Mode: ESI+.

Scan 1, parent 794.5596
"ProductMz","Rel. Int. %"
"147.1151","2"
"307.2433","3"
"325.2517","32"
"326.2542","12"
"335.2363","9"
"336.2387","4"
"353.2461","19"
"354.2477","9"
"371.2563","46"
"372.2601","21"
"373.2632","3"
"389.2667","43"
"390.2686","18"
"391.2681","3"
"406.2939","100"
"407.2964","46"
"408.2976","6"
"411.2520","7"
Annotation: Likely formula C24H36O4 ([2M+NH4]+, ion C48H76NO8+). Another ion of the same compound would help confirm this. (p = 0.74). RT = 1147 s.
Annotated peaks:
- 325.2517 C23H33O+
- 335.2363 C24H31O+
- 353.2461 C24H33O2+
- 371.2563 C24H35O3+
- 389.2667 C24H37O4+
- 406.2939 C24H40NO4+
- 411.2520 C26H35O4+

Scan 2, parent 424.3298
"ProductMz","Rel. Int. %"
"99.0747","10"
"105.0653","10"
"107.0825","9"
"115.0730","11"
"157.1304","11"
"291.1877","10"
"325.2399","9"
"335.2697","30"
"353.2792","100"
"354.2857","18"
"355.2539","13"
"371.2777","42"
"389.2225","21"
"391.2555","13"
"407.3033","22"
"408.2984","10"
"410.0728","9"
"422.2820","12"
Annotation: Precursor loses NH3 to 407.3033. RT = 1150 s

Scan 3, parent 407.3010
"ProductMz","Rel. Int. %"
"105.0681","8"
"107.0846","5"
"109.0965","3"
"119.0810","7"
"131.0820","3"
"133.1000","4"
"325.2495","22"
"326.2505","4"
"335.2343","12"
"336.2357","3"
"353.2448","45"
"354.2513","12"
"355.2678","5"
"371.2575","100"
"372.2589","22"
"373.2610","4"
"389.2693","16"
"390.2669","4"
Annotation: Formula candidates: C22H39N4O3+ 0.11. RT = 1153 s

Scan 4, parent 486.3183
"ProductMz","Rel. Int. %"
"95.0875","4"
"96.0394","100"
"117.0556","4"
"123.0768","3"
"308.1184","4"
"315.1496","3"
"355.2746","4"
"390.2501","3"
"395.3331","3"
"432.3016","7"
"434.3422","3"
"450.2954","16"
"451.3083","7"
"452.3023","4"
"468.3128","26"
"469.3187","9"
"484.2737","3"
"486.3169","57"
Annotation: Tentative composition C29H44NO5+. This spectrum alone may not be enough to confirm it. Much of the strong signal is not assigned to this ion. RT = 1156 s

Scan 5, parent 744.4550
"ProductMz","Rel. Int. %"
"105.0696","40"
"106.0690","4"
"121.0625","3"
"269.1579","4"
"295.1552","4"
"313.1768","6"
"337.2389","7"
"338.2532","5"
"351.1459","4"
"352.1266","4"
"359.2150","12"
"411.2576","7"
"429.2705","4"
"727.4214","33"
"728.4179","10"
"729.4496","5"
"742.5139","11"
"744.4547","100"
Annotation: Precursor loses NH3 to 727.4214. By mass alone: 105.0696 C8H9+. RT = 1156 s

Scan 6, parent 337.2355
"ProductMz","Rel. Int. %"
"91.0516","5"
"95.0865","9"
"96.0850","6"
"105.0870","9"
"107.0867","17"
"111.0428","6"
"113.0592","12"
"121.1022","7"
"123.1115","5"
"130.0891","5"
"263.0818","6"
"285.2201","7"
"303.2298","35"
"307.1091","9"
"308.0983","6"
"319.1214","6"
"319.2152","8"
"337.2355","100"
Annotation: Unassigned. RT = 1157 s

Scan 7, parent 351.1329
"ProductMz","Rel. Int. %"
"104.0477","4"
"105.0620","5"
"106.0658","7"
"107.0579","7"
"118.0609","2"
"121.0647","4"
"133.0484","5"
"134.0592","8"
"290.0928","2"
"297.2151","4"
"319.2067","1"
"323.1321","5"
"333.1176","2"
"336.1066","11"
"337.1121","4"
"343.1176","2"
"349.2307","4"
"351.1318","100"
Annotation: By mass alone: 106.0658 C7H8N+. RT = 1158 s

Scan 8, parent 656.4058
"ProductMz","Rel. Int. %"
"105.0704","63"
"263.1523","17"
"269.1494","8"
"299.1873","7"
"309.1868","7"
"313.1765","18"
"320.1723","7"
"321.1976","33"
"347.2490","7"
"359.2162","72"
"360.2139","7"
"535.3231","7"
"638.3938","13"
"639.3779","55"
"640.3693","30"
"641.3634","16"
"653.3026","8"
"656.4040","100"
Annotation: Precursor loses NH3 to 639.3779, H2O to 638.3938. By mass alone: 105.0704 C8H9+. RT = 1159 s

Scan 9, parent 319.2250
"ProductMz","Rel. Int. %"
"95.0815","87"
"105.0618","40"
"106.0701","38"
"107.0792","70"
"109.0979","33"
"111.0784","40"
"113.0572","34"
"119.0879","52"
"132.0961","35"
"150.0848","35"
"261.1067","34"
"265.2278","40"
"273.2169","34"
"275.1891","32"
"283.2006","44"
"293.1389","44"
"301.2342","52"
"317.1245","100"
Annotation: Ion formula C20H31O3+; adduct and structure open. This scan alone may not settle the call. Much of the strong signal is not assigned to this ion. RT = 1160 s

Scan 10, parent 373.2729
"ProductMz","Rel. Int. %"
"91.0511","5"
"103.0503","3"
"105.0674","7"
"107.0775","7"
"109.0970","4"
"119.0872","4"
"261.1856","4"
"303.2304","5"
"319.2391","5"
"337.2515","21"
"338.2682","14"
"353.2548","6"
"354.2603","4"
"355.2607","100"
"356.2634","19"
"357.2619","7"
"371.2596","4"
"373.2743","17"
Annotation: Likely formula C24H36O3 ([M+H]+, ion C24H37O3+). (p = 0.83). RT = 1162 s.
Annotated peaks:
- 303.2304 C20H31O2+ (loss of C4H6O)
- 319.2391 C24H31+ (loss of 3 H2O)
- 337.2515 C24H33O+ (loss of 2 H2O)
- 355.2607 C24H35O2+ (loss of H2O)
- 373.2743 precursor

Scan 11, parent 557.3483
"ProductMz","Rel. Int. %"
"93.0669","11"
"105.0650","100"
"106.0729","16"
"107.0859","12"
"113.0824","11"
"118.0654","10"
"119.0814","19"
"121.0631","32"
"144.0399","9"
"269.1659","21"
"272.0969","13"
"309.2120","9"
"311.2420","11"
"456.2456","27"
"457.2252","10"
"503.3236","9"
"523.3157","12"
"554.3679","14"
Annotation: By mass alone: 118.0654 C8H8N+, 107.0859 C8H11+, 105.0650 C3H9N2O2+. RT = 1166 s

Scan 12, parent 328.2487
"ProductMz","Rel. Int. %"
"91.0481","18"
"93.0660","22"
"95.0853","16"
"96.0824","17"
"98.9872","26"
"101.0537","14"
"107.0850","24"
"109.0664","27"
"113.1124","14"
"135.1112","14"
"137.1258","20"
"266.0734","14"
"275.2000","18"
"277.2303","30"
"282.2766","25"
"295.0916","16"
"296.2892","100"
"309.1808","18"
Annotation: Tentative composition C18H34NO4+. Much of the strong signal is not assigned to this ion. RT = 1169 s

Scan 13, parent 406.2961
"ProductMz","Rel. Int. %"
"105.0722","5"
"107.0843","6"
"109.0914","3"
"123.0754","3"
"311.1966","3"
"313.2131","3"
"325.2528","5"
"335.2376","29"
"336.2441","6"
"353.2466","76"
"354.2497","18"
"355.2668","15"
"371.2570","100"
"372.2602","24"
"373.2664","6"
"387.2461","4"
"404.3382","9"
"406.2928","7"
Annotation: Tentatively 3,12-Diketocholanic acid, CC(CCC(=O)O)C1CCC2C3CCC4CC(=O)CCC4(C)C3CC(=O)C12C (C24H36O4, [M+NH4]+). (p = 0.55). RT = 1181 s.
Annotated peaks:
- 107.0843 C8H11+
- 325.2528 C23H33O+ (loss of CH7NO3)
- 335.2376 C24H31O+ (loss of H9NO3)
- 353.2466 C24H33O2+ (loss of 2 H2O + NH3)
- 371.2570 C24H35O3+ (loss of H2O + NH3)
- 406.2928 precursor
Candidates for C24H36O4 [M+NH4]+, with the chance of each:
- 0.55 3,12-Diketocholanic acid, CC(CCC(=O)O)C1CCC2C3CCC4CC(=O)CCC4(C)C3CC(=O)C12C
- 0.04 3beta-Hydroxy-19-oxochol-5-en-24-oic Acid, CC(CCC(=O)O)C1CCC2C3CC=C4CC(O)CCC4(C=O)C3CCC12C
- 0.04 CC(CCC(=O)O)C1CC(=O)C2=C3CCC4CC(O)CCC4(C)C3CCC21C
- 0.37 something else

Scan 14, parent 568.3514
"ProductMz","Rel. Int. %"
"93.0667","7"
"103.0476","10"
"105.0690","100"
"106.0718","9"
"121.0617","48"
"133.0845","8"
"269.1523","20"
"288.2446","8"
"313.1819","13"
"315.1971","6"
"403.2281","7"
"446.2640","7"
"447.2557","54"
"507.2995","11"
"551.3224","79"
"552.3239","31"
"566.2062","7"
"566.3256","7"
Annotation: Precursor loses NH3 to 551.3224. By mass alone: 105.0690 C8H9+. RT = 1182 s

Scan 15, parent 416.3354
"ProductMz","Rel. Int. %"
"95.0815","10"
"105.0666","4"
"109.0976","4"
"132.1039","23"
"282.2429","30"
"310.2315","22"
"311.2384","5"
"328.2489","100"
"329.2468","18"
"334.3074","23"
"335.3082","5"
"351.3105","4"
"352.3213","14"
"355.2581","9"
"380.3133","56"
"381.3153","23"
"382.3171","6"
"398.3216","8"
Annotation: Tentative composition C23H46NO5+. (p = 0.60). RT = 1184 s.
Annotated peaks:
- 282.2429 C17H32NO2+
- 328.2489 C18H34NO4+ (loss of C5H12O)
- 334.3074 C22H40NO+ (loss of CH6O4)
- 352.3213 C22H42NO2+ (loss of CH2O2 + H2O)
- 380.3133 C23H42NO3+ (loss of 2 H2O)
- 398.3216 C23H44NO4+ (loss of H2O)

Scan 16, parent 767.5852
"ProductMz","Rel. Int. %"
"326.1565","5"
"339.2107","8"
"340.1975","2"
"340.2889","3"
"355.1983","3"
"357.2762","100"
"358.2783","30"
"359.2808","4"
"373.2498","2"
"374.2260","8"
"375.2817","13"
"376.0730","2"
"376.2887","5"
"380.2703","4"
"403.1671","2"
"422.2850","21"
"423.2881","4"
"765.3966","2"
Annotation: Likely formula C48H78O7 ([M+H]+, ion C48H79O7+). Likely class: Steroids and steroid derivatives. (p = 0.75). RT = 1195 s.
Annotated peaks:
- 339.2107 C26H27+
- 357.2762 C24H37O2+

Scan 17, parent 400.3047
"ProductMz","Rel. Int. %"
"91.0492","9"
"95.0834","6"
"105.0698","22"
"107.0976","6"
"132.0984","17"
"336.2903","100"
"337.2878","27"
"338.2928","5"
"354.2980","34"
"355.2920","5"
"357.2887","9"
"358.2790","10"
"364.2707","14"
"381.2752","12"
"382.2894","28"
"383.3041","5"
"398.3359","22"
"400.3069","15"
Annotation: Tentative composition C22H42NO5+. (p = 0.88). RT = 1196 s.
Annotated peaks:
- 105.0698 C8H9+
- 336.2903 C21H38NO2+ (loss of CH2O2 + H2O)
- 354.2980 C21H40NO3+ (loss of CH2O2)
- 400.3069 precursor

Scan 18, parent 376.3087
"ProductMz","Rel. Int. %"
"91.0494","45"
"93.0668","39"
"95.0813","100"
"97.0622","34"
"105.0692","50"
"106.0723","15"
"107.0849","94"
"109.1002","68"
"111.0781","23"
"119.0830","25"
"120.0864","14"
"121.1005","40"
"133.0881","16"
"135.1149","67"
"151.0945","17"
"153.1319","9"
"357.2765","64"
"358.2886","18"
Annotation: By mass alone: 121.1005 C9H13+, 109.1002 C8H13+, 107.0849 C8H11+, 105.0692 C8H9+. RT = 1205 s

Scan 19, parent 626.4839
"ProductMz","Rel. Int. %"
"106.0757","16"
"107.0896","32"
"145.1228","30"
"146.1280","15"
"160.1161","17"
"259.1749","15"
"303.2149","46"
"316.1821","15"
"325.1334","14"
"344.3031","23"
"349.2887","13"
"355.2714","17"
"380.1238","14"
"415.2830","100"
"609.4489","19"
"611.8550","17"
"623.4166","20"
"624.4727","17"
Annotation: By mass alone: 146.1280 C6H16N3O+, 145.1228 C8H17O2+. RT = 1217 s

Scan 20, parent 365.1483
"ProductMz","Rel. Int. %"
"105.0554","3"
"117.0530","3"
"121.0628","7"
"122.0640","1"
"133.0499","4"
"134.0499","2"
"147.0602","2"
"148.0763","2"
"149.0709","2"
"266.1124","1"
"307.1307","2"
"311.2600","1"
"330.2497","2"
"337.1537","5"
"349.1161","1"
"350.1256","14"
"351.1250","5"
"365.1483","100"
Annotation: Likely formula C21H20N2O4 ([M+H]+, ion C21H21N2O4+). This scan alone may not settle the call. (p = 0.76). RT = 1218 s.
Annotated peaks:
- 117.0530 C5H9O3+
- 133.0499 C5H9O4+
- 149.0709 C8H9N2O+
- 307.1307 C20H19O3+ (loss of CH2N2O)
- 337.1537 C20H21N2O3+ (loss of CO)
- 349.1161 C20H17N2O4+ (loss of CH4)
- 350.1256 C20H18N2O4+•
- 365.1483 precursor
Candidates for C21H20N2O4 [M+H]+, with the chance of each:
- 0.10 Nocazine G, COc1ccc(C=c2c(OC)nc(=Cc3ccc(O)cc3)c(=O)n2C)cc1
- 0.03 COC(=O)c1ccc2[nH]c(=O)c(N3CCCc4cc(OC)ccc43)cc2c1
- 0.03 COC(=O)c1ccc2[nH]c(=O)c(N3CCCc4ccc(OC)cc43)cc2c1
- 0.84 something else

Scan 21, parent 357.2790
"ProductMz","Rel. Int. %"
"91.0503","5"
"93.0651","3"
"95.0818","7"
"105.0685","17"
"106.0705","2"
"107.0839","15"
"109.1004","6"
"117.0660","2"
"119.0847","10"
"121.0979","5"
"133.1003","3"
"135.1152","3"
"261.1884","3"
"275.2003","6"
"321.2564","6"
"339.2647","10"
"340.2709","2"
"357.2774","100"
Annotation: Formula candidates: C24H37O2+ 0.95. If C24H37O2+: fragments: 339.2647 C24H35O+, 321.2564 C24H33+, 275.2003 C18H27O2+, 135.1152 C10H15+, 133.1003 C10H13+, 119.0847 C9H11+, 109.1004 C8H13+, 107.0839 C8H11+, 105.0685 C8H9+. Precursor loses 2 H2O to 321.2564. RT = 1221 s

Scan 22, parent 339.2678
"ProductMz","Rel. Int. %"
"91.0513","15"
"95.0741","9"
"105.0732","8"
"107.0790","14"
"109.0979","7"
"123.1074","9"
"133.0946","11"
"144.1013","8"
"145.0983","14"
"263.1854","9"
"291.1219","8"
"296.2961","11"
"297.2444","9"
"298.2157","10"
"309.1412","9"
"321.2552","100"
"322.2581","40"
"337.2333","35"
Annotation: Precursor loses H2O to 321.2552. RT = 1224 s

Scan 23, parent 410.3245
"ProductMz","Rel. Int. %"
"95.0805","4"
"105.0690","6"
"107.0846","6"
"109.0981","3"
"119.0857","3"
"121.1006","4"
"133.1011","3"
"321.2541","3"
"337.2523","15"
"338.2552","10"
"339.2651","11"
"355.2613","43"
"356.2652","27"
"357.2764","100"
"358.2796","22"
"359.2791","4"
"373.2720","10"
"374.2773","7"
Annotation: [M+NH4]+ of C24H40O4; probably ChenoDeoxyCholic acid, CC(CCC(=O)O)C1CCC2C3C(O)CC4CC(O)CCC4(C)C3CCC12C or a near isomer. Much of the strong signal is not assigned to this ion. RT = 1227 s

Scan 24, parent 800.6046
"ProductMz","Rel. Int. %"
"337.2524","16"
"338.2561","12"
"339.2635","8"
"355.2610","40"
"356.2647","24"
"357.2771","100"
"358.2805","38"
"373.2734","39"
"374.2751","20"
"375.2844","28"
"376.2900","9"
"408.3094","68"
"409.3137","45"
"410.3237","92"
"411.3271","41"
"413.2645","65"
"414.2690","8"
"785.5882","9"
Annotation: Tentative composition C48H82NO8+. (p = 0.62). RT = 1228 s.
Annotated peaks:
- 337.2524 C24H33O+
- 355.2610 C24H35O2+
- 357.2771 C24H37O2+
- 373.2734 C24H37O3+
- 408.3094 C24H42NO4+
- 409.3137 C21H45O7+
- 410.3237 C24H44NO4+
- 413.2645 C26H37O4+

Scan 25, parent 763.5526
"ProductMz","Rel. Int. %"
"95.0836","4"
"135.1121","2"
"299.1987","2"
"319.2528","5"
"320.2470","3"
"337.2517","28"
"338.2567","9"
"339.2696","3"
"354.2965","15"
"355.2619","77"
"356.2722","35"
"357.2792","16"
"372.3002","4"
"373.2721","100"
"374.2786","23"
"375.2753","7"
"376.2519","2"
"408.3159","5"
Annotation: Likely formula C48H74O7 ([M+H]+, ion C48H75O7+). (p = 0.74). RT = 1233 s.
Annotated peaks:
- 337.2517 C24H33O+
- 355.2619 C24H35O2+
- 357.2792 C24H37O2+
- 373.2721 C24H37O3+
- 374.2786 C24H38O3+•

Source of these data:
Organism or sample type: Bacteria (unidentified marine isolate)
Acquired on: micrOTOF-Q II
Study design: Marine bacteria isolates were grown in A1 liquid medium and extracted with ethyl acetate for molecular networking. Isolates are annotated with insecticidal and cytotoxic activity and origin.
Material: bacterial culture extract
Extract: ethyl acetate
Method: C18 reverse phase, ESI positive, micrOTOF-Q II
Insecticidal activity class: C
Medium: A1 liquid medium
Study: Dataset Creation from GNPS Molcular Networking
Tags: Marine, Bacteria
Accession: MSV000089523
